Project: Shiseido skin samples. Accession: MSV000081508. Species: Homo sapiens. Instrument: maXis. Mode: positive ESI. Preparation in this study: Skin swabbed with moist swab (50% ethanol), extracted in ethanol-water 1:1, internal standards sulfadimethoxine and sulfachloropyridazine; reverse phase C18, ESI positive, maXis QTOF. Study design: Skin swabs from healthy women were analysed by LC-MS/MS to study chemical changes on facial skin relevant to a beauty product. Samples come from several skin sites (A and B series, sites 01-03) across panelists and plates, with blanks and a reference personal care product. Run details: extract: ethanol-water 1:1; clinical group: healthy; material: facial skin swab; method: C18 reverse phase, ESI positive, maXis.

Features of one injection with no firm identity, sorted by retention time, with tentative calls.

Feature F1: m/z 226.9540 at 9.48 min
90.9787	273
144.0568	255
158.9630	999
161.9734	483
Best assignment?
Likely salt cluster ion: C3HO4F3Na3+. A better scan would help confirm this.

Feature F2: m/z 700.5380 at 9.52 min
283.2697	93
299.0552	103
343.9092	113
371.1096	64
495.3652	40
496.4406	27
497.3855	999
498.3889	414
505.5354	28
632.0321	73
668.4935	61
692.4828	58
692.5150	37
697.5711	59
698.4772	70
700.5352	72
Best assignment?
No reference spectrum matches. Ranked ion formulas (unconfirmed): C39H74NO9+ 0.15.

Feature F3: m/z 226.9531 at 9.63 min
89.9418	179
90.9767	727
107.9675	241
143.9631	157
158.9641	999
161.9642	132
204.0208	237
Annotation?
Likely salt cluster ion: C3HO4F3Na3+.
